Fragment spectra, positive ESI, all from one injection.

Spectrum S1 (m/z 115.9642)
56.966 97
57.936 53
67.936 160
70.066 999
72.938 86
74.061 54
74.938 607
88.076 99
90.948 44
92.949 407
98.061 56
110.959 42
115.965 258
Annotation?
Probably not a sample metabolite as such: nickel adduct ion, NiC2H4NO+. Confidence 0.82. Retention 6.5 min.

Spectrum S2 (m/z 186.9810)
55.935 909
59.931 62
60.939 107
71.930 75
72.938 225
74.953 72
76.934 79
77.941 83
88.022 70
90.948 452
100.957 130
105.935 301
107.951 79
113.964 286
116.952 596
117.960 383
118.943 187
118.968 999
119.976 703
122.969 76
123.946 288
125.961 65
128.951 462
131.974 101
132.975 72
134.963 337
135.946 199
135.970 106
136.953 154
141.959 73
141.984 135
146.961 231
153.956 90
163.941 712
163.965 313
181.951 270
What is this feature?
Likely inorganic or metal-containing ion. Confidence 0.80. Retention 6.5 min.

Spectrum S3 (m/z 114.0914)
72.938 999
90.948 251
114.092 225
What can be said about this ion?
Tentative composition C6H12NO+. Much of the strong signal is not assigned to this ion. Retention 6.5 min.

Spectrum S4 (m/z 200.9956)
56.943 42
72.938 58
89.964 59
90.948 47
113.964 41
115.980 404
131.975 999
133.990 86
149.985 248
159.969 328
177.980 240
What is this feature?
Likely inorganic or metal-containing ion. Confidence 0.80. Retention 6.5 min.

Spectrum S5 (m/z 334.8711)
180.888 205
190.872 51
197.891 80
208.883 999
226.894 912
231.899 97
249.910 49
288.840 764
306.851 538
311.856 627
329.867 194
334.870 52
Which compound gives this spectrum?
Likely inorganic or metal-containing ion. Confidence 0.80. Retention 6.5 min.

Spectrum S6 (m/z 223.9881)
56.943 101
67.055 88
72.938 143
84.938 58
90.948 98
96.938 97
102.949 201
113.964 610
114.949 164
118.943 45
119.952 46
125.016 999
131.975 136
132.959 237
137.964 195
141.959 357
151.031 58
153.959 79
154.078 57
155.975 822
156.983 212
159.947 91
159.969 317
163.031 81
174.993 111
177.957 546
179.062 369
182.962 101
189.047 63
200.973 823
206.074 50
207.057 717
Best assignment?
Likely inorganic or metal-containing ion. This scan alone may not settle the call. Confidence 0.78. Retention 6.5 min.

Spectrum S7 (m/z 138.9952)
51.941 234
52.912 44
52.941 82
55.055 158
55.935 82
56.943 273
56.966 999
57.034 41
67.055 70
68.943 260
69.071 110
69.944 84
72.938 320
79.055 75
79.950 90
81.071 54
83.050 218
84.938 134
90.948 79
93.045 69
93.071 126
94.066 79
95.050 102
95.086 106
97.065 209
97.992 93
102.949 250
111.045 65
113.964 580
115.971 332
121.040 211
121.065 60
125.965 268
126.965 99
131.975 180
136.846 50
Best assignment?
Likely inorganic or metal-containing ion. Confidence 0.80. Retention 6.5 min.

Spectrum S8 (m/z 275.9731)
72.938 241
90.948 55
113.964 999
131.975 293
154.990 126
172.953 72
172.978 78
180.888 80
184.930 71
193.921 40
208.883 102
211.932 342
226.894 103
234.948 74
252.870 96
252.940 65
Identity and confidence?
Likely inorganic or metal-containing ion. Confidence 0.80. Retention 6.5 min.

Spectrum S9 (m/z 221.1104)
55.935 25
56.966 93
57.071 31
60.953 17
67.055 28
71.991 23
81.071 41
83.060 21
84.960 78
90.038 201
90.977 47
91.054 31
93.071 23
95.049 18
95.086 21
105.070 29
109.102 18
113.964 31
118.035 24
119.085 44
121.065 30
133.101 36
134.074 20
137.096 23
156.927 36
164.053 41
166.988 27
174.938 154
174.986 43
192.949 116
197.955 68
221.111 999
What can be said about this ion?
[M+H]+ of C12H16N2S; best candidate, uncertain: Xylazine, Cc1cccc(C)c1NC1=NCCCS1. Retention 6.5 min.

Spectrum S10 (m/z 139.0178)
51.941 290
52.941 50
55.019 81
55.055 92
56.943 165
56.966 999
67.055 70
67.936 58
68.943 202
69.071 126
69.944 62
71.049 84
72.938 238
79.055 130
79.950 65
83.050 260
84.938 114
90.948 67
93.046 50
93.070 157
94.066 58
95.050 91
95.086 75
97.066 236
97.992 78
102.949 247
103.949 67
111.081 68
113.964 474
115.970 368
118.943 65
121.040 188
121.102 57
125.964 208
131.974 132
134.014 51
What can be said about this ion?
Likely inorganic or metal-containing ion. This scan alone may not settle the call. Confidence 0.78. Retention 6.6 min.

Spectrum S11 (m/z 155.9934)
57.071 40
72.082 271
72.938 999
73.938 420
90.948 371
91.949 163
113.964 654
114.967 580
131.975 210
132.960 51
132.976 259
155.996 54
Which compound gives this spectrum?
Likely inorganic or metal-containing ion. Confidence 0.80. Retention 6.6 min.

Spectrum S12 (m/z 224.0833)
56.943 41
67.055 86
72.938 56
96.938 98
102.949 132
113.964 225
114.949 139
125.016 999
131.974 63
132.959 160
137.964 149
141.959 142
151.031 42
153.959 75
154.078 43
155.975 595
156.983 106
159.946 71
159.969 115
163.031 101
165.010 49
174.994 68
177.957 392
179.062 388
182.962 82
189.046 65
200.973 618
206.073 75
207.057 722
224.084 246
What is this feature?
Ion formula C12H15ClNO+; adduct and structure open. Much of the strong signal is not assigned to this ion. Retention 6.6 min.

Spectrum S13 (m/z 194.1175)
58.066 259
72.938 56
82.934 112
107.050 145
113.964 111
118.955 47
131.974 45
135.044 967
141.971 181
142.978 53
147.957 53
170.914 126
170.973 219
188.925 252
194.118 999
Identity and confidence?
Ion formula C11H16NO2+; adduct and structure open. This scan alone may not settle the call. Confidence 0.95. Retention 6.6 min.
Annotated peaks: m/z 58.066 C3H8N+; m/z 107.050 C7H7O+; m/z 135.044 C8H7O2+; m/z 194.118 C11H16NO2+ (precursor)

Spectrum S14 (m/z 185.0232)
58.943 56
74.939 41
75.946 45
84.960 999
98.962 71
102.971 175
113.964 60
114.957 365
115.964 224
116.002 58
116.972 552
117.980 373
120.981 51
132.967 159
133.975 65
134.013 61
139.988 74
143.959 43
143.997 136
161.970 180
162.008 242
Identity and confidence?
Likely inorganic or metal-containing ion. Confidence 0.80. Retention 6.6 min.

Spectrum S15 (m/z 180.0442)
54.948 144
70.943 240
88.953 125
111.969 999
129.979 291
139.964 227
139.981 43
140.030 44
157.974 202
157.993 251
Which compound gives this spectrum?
Probably not a sample metabolite as such: calcium adduct ion, CaC6H10N3O+. This scan alone may not settle the call. Confidence 0.76. Retention 6.6 min.

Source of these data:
Organism: Mus musculus
MS platform: Q Exactive Plus
Latitude and longitude as deposited: 35.19 N, 97.44 W
Extract: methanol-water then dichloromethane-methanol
Treatment: uninfected control
Health: healthy
Material: lung tissue
Method: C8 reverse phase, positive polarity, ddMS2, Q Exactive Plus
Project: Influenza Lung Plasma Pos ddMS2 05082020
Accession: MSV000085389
